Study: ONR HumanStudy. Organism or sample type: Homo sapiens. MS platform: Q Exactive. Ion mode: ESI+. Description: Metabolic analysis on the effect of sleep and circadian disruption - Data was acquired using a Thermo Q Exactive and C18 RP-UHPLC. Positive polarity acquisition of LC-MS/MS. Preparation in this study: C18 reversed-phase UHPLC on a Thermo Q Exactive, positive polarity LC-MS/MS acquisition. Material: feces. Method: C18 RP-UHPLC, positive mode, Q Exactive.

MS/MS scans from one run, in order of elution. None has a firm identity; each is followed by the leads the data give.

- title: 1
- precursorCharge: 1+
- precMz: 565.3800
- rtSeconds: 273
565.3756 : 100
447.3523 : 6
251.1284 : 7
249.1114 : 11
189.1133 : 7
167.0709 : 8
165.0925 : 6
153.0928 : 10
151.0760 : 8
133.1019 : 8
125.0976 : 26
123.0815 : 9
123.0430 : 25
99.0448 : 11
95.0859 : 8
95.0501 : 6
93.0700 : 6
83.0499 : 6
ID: Small ions: 133.1019 C10H13+, 123.0815 C8H11O+, 95.0859 C7H11+, 95.0501 C6H7O+, 93.0700 C7H9+, 83.0499 C5H7O+.

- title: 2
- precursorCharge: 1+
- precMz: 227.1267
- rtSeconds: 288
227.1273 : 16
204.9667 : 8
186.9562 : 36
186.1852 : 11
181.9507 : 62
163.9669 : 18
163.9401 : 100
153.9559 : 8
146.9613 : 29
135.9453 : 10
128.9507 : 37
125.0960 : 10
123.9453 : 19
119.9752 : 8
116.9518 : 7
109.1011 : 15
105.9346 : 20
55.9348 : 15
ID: Likely inorganic or metal-containing ion. (p = 0.80)

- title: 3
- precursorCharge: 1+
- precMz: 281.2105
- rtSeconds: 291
281.2104 : 100 (C17H29O3+ (precursor))
263.2038 : 59
151.1115 : 51 (C10H15O+)
135.0804 : 32 (C9H11O+)
121.1024 : 28 (C9H13+)
109.1011 : 34 (C8H13+)
107.0854 : 39 (C8H11+)
99.0804 : 44 (C6H11O+)
97.1021 : 29 (C7H13+)
95.0854 : 52 (C7H11+)
95.0498 : 24 (C6H7O+)
93.0706 : 27 (C7H9+)
83.0857 : 36 (C6H11+)
81.0699 : 43 (C6H9+)
71.0857 : 64 (C5H11+)
69.0701 : 49 (C5H9+)
67.0550 : 27 (C5H7+)
57.0702 : 30 (C4H9+)
ID: C17H29O3+; most likely C17H28O3 as [M+H]+. No structure assigned. (p = 0.87).
Ranked candidates for C17H28O3 [M+H]+: 5-Pentyl-2-furanoctanoic acid, CCCCCc1ccc(CCCCCCCC(=O)O)o1 0.34; none of these 0.66

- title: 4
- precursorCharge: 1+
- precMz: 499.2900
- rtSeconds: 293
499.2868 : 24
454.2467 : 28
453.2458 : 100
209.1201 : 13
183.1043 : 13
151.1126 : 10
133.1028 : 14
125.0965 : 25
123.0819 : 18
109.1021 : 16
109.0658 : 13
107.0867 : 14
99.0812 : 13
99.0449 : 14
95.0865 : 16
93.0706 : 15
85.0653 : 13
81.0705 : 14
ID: Mass differences fit C2H6O to 453.2458. Small ions: 151.1126 C10H15O+, 109.1021 C8H13+, 109.0658 C7H9O+, 107.0867 C8H11+, 99.0812 C6H11O+, 99.0449 C5H7O2+, 95.0865 C7H11+, 93.0706 C7H9+, 81.0705 C6H9+.

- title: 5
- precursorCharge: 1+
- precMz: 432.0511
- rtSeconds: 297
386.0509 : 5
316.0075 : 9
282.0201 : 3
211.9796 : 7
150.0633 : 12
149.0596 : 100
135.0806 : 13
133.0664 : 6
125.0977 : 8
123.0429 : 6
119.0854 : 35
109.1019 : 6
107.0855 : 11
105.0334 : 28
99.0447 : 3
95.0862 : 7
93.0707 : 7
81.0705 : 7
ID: Small ions: 119.0854 C9H11+, 109.1019 C8H13+, 107.0855 C8H11+, 95.0862 C7H11+, 93.0707 C7H9+, 81.0705 C6H9+.

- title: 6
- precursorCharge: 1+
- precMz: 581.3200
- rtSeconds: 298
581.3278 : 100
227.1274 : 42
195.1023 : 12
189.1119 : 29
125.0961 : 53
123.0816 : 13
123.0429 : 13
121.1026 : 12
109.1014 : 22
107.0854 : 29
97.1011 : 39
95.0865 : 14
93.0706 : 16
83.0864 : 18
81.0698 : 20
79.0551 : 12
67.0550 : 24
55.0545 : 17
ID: Small ions: 123.0816 C8H11O+, 109.1014 C8H13+, 107.0854 C8H11+, 97.1011 C7H13+, 95.0865 C7H11+, 93.0706 C7H9+, 83.0864 C6H11+, 81.0698 C6H9+, 79.0551 C6H7+, 67.0550 C5H7+, 55.0545 C4H7+. Tentative formulas, best first: C27H49O13+ 0.10.

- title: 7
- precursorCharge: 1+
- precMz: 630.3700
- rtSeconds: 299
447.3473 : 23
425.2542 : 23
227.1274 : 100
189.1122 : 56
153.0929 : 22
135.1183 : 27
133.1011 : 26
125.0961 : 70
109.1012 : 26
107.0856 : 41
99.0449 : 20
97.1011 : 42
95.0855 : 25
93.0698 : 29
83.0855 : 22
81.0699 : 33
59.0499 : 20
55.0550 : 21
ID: Small ions: 133.1011 C10H13+, 109.1012 C8H13+, 107.0856 C8H11+, 99.0449 C5H7O2+, 97.1011 C7H13+, 95.0855 C7H11+, 93.0698 C7H9+, 83.0855 C6H11+, 81.0699 C6H9+, 59.0499 C3H7O+, 55.0550 C4H7+.

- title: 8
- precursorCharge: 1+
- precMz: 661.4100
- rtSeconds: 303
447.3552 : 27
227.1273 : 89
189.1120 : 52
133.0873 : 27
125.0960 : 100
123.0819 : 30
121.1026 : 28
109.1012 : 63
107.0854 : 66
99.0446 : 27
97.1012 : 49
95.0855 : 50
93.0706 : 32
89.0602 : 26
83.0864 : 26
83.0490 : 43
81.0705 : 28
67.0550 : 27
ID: Small ions: 109.1012 C8H13+, 107.0854 C8H11+, 97.1012 C7H13+, 95.0855 C7H11+, 93.0706 C7H9+, 89.0602 C4H9O2+, 83.0864 C6H11+, 81.0705 C6H9+, 67.0550 C5H7+. Often a marker: 89.0602 (polyethylene glycol unit); isomers are possible.

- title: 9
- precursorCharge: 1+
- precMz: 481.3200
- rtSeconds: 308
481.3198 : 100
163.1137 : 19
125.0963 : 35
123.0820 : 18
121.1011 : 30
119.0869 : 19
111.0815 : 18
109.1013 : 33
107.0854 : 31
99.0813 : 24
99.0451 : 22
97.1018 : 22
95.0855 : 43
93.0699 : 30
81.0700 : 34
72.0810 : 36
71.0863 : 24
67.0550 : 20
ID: Small ions: 121.1011 C9H13+, 111.0815 C7H11O+, 109.1013 C8H13+, 107.0854 C8H11+, 99.0813 C6H11O+, 99.0451 C5H7O2+, 97.1018 C7H13+, 95.0855 C7H11+, 93.0699 C7H9+, 81.0700 C6H9+, 72.0810 C4H10N+, 71.0863 C5H11+, 67.0550 C5H7+.

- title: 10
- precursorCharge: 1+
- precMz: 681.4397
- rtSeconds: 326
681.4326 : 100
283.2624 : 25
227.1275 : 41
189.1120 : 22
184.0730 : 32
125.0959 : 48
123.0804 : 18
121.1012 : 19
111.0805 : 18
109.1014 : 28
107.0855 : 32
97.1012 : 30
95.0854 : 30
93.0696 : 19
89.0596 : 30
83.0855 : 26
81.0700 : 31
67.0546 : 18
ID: Small ions: 121.1012 C9H13+, 109.1014 C8H13+, 107.0855 C8H11+, 97.1012 C7H13+, 95.0854 C7H11+, 93.0696 C7H9+, 89.0596 C4H9O2+, 83.0855 C6H11+, 81.0700 C6H9+, 67.0546 C5H7+. Often a marker: 89.0596 (polyethylene glycol unit); isomers are possible.

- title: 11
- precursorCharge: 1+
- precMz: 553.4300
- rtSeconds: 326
447.3451 : 12
177.1122 : 17 (C8H17O4+)
133.0859 : 53 (C6H13O3+)
125.0961 : 14 (C8H13O+)
121.1013 : 14 (C9H13+)
109.1013 : 12 (C8H13+)
107.0855 : 13 (C8H11+)
99.0450 : 11 (C5H7O2+)
97.1012 : 15 (C7H13+)
95.0854 : 15 (C7H11+)
93.0698 : 18 (C7H9+)
89.0596 : 100 (C4H9O2+)
85.1011 : 30 (C6H13+)
83.0856 : 12 (C6H11+)
81.0699 : 15 (C6H9+)
71.0858 : 52 (C5H11+)
69.0707 : 11 (C5H9+)
57.0703 : 48 (C4H9+)
ID: C29H61O9+; most likely C29H60O9 as [M+H]+. No structure assigned. (p = 0.71).
Ranked candidates for C29H60O9 [M+H]+: CCCCCCCCCCCCCOCCOCCOCCOCCOCCOCCOCCOCCO 0.08; CCCCCCCCCCCCOCC(C)OCCOCCOCCOCCOCCOCCOCCO 0.06; none of these 0.86

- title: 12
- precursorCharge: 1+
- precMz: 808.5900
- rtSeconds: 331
749.5089 : 5 (C41H75NaO8P+)
626.5173 : 7
625.5165 : 16
184.0733 : 35
146.9818 : 100 (C2H5NaO4P+)
125.0961 : 6 (C8H13O+)
109.1011 : 8 (C8H13+)
107.0854 : 5 (C8H11+)
97.1012 : 5 (C7H13+)
95.0854 : 15 (C7H11+)
93.0699 : 5 (C7H9+)
86.0964 : 48 (C5H12N+)
85.1020 : 5 (C6H13+)
83.0858 : 7 (C6H11+)
81.0700 : 12 (C6H9+)
71.0858 : 6 (C5H11+)
67.0545 : 8 (C5H7+)
57.0703 : 7 (C4H9+)
ID: C44H84NNaO8P+; most likely C44H84NO8P as [M+Na]+. No structure assigned. Likely class: Glycerophospholipids. (p = 0.72)

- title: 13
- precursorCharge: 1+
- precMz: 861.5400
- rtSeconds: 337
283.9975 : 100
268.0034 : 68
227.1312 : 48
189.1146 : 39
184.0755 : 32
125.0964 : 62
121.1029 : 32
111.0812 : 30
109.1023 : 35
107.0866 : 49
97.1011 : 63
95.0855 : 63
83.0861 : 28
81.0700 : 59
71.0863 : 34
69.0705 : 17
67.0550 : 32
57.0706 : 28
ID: Small ions: 111.0812 C7H11O+, 109.1023 C8H13+, 107.0866 C8H11+, 97.1011 C7H13+, 95.0855 C7H11+, 83.0861 C6H11+, 81.0700 C6H9+, 71.0863 C5H11+, 69.0705 C5H9+, 67.0550 C5H7+, 57.0706 C4H9+.

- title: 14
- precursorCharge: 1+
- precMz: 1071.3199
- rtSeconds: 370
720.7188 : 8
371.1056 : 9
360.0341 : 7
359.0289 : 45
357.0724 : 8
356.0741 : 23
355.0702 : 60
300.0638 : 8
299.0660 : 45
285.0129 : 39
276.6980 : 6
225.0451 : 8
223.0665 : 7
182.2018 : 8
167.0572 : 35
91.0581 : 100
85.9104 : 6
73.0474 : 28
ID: Likely siloxane background ion. (p = 0.95)

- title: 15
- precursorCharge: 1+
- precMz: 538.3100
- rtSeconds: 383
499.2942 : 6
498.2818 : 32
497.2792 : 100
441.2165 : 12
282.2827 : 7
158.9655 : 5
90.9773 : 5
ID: Tentative composition C25H49NO9P+. This spectrum alone may not be enough to confirm it.

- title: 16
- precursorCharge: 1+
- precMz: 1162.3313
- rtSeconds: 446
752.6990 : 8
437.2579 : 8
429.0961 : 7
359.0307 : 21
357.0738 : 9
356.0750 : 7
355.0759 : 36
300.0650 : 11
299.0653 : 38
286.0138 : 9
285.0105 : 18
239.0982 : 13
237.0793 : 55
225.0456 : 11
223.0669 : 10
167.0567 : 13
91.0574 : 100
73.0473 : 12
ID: Likely siloxane background ion. (p = 0.95)

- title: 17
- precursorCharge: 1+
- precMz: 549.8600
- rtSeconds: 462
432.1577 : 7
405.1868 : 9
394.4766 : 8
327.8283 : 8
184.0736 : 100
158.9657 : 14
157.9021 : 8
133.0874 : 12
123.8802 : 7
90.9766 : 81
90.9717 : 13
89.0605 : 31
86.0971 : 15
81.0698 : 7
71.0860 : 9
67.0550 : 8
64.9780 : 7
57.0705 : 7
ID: Small ions: 89.0605 C4H9O2+, 86.0971 C5H12N+, 81.0698 C6H9+, 71.0860 C5H11+, 67.0550 C5H7+, 57.0705 C4H9+. Often a marker: 89.0605 (polyethylene glycol unit); isomers are possible.

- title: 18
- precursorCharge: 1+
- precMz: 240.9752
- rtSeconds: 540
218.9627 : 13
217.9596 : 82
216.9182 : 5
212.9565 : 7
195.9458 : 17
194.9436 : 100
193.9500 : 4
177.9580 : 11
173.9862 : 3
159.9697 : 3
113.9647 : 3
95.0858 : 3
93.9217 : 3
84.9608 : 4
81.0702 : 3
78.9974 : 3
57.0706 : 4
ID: Likely inorganic or metal-containing ion. (p = 0.80)
